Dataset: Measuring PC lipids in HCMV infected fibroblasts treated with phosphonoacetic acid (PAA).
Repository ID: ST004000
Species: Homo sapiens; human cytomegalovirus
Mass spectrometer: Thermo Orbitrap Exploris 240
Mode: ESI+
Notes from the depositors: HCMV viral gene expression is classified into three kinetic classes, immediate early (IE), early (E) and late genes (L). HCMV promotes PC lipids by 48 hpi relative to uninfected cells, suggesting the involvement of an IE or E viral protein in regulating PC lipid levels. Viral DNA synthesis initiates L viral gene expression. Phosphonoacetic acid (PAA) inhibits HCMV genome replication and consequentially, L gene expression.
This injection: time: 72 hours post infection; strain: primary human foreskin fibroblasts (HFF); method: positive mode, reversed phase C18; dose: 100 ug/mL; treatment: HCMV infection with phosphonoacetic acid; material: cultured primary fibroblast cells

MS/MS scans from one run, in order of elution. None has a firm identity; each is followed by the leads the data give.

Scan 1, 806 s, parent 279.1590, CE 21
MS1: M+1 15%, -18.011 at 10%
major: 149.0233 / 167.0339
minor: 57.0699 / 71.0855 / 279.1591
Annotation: [M+H]+ of C16H22O4; best candidate, uncertain: MEHP, CCCCC(CC)COC(=O)c1ccccc1C(=O)O. Likely class: Benzene and substituted derivatives. (p = 0.67).
Annotated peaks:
  57.0699 C4H9+
  71.0855 C5H11+
  149.0233 C8H5O3+
  167.0339 C8H7O4+
  279.1591 C16H23O4+ (precursor)
Chance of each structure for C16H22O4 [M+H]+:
  MEHP, CCCCC(CC)COC(=O)c1ccccc1C(=O)O (67%)
  Octyl hydrogen phthalate, CCCCCCCCOC(=O)c1ccccc1C(=O)O (4%)
  none of these (29%)

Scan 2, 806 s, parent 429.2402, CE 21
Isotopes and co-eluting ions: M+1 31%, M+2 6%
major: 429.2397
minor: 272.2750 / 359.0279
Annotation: Reads as siloxane background ion. A better scan would help confirm this. (p = 0.93)

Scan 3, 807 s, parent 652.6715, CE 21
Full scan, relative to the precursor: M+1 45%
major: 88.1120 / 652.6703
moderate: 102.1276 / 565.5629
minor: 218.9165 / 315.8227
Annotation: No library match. Ranked ion formulas (unconfirmed): C41H86N3O2+ 0.25.

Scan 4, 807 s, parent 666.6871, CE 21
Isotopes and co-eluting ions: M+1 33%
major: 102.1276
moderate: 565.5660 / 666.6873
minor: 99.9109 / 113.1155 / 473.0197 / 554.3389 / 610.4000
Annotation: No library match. Ranked ion formulas (unconfirmed): C42H88N3O2+ 0.14.

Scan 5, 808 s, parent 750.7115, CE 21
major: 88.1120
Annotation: Best ion formula, uncertain: C51H92NO2+. Likely class: Steroids and steroid derivatives. (p = 0.88) The spectrum may be mixed.

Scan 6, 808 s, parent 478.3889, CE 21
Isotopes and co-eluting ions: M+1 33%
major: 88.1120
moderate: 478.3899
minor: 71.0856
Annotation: Best ion formula, uncertain: C29H52NO4+. (p = 0.74).
Annotated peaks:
  71.0856 C5H11+
  88.1120 C5H14N+
  478.3899 C29H52NO4+ (precursor)

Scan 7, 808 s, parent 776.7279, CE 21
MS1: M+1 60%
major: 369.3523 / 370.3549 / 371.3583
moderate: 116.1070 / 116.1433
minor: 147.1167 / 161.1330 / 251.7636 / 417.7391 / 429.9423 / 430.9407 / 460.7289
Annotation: The ion is C53H94NO2+. A better scan would help confirm this.

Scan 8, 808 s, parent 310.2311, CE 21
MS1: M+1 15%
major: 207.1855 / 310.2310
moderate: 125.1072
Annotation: Likely formula C17H31N3S ([M+H]+, ion C17H32N3S+). (p = 0.71).
Annotated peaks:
  125.1072 C7H13N2+
  207.1855 C13H23N2+
  310.2310 C17H32N3S+ (precursor)
Chance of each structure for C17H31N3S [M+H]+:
  N,N'-dicyclohexylthiomorpholine-4-carboximidamide, C1CCC(N=C(NC2CCCCC2)N2CCSCC2)CC1 (15%)
  none of these (85%)
